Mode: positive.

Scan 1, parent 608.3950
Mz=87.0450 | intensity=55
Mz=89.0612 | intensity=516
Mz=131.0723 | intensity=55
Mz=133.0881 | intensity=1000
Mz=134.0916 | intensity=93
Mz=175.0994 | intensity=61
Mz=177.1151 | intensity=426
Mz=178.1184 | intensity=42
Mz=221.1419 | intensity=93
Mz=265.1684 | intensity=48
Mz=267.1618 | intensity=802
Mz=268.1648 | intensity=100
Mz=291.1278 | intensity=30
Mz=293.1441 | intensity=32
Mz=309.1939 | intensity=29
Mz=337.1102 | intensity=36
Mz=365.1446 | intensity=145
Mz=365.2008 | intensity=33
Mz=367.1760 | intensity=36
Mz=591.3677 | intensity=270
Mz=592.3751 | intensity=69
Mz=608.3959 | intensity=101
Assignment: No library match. Formula: undetermined. Losses from the precursor: NH3 to 591.3677. Low-mass fragments fit 89.0612 C4H9O2+, 87.0450 C4H7O2+. Often a marker: 89.0612 (polyethylene glycol unit); isomers are possible. RT 3.3 min.

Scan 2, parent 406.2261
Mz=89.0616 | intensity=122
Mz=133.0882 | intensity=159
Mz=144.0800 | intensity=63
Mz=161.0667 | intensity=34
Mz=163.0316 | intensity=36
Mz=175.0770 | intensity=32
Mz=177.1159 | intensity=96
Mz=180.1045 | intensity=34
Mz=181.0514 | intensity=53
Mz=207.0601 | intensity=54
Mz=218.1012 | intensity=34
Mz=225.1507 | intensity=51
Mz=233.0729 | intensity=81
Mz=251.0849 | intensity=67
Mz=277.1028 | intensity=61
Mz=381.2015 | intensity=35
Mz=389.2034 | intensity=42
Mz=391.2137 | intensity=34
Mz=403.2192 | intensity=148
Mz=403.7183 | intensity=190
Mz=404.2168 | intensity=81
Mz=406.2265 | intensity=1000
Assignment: Tentative composition C22H32NO6+. This spectrum alone may not be enough to confirm it. RT 3.6 min.

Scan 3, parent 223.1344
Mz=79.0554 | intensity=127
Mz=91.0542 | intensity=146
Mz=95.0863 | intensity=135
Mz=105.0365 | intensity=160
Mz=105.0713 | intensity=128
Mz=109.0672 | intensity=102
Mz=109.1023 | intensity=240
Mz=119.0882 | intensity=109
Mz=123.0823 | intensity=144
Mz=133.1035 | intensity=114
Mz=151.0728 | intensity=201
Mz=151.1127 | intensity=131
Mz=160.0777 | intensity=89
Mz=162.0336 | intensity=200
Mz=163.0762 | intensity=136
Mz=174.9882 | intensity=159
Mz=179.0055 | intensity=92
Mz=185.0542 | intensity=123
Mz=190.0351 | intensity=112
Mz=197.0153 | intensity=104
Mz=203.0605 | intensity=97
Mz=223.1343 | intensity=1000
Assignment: Tentative composition C13H19O3+. A better scan would help confirm this. RT 3.3 min.

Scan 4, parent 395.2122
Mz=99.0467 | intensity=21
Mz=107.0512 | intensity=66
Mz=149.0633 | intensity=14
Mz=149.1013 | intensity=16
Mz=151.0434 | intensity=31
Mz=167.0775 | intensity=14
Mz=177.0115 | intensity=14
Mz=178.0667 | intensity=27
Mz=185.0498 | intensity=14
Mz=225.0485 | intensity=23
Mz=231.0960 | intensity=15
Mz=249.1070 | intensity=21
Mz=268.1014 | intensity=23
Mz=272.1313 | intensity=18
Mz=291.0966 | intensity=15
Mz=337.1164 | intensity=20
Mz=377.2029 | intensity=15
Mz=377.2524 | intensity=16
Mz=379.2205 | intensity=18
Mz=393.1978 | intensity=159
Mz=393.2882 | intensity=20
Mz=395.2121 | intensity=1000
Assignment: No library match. Formula candidates: C19H31N4O3S+, score 0.11. RT 3.6 min.

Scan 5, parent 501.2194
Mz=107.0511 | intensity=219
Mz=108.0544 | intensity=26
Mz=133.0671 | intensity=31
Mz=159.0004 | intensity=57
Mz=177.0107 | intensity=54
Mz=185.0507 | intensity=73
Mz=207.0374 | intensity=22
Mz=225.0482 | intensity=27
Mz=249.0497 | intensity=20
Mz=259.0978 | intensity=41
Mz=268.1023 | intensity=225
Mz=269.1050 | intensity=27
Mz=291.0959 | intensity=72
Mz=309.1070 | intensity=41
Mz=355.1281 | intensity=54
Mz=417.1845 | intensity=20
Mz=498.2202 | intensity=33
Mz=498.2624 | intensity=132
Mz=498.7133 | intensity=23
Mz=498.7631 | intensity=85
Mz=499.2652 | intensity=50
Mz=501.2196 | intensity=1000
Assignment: Probably not a sample metabolite as such: calcium adduct ion, CaC18H39NO12+. Estimated probability 0.57. RT 3.6 min.

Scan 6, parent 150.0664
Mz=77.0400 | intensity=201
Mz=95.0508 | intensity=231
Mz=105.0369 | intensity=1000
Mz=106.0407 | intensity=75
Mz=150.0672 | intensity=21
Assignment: Ion C7H8N3O+, likely [M+H]+ of C7H7N3O; structure open. Some main peaks are unassigned, so the spectrum may be mixed. RT 3.7 min.

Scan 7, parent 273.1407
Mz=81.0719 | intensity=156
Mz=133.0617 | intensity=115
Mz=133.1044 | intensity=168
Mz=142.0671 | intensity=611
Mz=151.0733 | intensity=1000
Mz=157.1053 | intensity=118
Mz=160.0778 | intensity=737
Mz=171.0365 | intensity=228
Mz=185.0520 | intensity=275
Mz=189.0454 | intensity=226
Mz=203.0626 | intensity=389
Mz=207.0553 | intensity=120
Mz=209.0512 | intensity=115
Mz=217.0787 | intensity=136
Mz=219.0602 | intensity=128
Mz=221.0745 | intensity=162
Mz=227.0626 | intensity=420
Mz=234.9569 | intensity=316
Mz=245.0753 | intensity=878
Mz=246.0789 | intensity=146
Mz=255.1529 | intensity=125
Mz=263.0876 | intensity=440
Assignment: Probably not a sample metabolite as such: calcium adduct ion, CaC12H25O4+. Estimated probability 0.55. RT 3.4 min.

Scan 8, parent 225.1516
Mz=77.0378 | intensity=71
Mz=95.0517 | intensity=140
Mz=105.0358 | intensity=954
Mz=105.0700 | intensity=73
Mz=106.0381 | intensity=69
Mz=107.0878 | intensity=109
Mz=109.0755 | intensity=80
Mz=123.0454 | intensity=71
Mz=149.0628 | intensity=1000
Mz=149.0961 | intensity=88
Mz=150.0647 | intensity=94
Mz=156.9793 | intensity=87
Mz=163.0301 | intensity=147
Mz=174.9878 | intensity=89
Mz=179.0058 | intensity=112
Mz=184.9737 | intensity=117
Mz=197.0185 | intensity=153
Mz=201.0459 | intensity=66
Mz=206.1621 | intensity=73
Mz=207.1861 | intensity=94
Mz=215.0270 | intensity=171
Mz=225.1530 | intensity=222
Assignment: Tentative composition C13H21O3+. A better scan would help confirm this. Some main peaks are unassigned, so the spectrum may be mixed. RT 3.6 min.

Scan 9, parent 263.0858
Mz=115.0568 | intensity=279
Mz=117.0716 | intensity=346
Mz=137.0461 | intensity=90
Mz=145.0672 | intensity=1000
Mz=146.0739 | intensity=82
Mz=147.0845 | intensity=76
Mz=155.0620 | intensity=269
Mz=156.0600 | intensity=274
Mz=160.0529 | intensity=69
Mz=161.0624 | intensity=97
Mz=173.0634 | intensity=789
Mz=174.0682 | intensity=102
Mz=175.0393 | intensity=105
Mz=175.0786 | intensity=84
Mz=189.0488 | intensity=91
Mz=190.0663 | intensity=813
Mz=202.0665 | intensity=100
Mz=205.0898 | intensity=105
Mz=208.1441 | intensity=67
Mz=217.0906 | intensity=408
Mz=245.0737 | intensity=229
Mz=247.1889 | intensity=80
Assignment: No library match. Formula candidates: C13H12FN2O3+, score 0.25. Losses from the precursor: H2O to 245.0737. RT 3.5 min.

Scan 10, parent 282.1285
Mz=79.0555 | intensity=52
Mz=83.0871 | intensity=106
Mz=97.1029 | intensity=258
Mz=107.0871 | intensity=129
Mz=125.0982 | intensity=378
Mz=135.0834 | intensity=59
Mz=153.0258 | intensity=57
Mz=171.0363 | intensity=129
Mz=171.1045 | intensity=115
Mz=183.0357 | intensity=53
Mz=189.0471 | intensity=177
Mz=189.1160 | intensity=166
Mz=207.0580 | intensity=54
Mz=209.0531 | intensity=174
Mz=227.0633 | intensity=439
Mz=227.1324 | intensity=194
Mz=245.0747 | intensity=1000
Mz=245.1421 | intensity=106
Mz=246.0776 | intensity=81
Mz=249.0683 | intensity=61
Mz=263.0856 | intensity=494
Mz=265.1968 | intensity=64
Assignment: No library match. Formula: undetermined. Low-mass fragments fit 125.0982 C8H13O+, 107.0871 C8H11+, 97.1029 C7H13+, 83.0871 C6H11+, 79.0555 C6H7+. RT 3.4 min.

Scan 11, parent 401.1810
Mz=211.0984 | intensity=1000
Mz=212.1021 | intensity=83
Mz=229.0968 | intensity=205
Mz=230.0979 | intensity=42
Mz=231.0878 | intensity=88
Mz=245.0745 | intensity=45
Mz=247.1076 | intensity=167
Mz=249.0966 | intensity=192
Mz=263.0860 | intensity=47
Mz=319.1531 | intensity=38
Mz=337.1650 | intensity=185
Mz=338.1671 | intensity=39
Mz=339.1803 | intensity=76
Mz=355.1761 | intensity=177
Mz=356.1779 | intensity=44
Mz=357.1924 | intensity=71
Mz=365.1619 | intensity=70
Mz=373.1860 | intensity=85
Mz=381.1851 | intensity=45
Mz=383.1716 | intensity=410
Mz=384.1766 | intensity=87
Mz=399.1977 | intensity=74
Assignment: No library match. Formula candidates: C20H25N4O5+, score 0.21. Losses from the precursor: H2O to 383.1716, CH2O2 to 355.1761, CH2O2 + H2O to 337.1650. RT 3.5 min.

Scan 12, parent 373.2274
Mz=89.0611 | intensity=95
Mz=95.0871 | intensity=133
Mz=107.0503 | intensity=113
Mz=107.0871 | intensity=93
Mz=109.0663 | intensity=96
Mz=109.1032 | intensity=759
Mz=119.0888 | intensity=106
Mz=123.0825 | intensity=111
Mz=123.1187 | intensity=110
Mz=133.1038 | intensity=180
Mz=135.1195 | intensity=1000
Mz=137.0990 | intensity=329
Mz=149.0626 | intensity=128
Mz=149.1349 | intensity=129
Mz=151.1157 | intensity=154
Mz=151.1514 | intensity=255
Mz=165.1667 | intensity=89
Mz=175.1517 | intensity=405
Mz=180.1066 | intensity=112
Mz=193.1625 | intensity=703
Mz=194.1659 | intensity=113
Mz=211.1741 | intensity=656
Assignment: Tentative composition C19H33O7+. A better scan would help confirm this. Some main peaks are unassigned, so the spectrum may be mixed. RT 3.6 min.

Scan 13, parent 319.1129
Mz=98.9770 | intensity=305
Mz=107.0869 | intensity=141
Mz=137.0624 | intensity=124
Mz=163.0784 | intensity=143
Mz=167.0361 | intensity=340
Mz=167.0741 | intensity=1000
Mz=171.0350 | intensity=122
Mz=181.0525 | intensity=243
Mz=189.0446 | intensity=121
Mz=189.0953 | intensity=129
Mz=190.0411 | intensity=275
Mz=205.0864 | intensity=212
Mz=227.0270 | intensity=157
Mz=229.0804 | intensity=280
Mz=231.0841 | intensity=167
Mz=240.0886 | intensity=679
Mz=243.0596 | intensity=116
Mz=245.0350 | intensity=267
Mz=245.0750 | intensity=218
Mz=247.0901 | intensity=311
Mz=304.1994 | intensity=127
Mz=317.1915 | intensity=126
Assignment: Tentative composition C15H20NaO6+. Another ion of the same compound would help confirm this. Some main peaks are unassigned, so the spectrum may be mixed. RT 3.4 min.

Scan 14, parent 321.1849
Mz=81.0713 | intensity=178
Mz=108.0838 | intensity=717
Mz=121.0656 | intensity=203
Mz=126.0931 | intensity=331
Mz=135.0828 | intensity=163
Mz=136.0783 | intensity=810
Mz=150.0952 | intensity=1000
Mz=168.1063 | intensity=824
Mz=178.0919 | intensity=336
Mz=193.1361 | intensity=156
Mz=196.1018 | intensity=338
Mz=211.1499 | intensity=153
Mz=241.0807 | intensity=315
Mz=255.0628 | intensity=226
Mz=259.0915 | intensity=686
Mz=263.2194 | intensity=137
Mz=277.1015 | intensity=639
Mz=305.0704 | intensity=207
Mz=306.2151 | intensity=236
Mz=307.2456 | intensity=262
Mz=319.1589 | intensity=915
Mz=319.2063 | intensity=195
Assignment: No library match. Formula: undetermined. Low-mass fragments fit 126.0931 C7H12NO+, 81.0713 C6H9+. RT 3.9 min.

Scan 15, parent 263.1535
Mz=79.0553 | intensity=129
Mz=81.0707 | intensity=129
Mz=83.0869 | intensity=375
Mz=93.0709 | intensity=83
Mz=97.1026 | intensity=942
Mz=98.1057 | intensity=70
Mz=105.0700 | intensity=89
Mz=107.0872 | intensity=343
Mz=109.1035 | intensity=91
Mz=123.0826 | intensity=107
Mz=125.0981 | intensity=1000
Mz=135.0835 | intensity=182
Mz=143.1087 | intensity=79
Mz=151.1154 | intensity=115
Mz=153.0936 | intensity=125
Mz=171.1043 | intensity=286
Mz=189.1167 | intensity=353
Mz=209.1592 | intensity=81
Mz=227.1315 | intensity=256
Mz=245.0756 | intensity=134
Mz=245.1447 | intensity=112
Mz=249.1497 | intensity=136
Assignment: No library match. Formula: undetermined. Losses from the precursor: H2O to 245.1447, 2 H2O to 227.1315. Low-mass fragments fit 125.0981 C8H13O+, 107.0872 C8H11+, 97.1026 C7H13+, 83.0869 C6H11+, 79.0553 C6H7+. RT 3.4 min.

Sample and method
Sample origin: Homo sapiens
Acquired on: impact
Study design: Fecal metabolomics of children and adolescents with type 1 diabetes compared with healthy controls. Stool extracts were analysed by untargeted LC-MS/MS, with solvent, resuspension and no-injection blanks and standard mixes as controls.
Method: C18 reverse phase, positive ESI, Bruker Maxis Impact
Clinical group: type 1 diabetes
Extract: methanol-water (1:1)
Material: feces
Dataset: SEED Grants - - Fecal
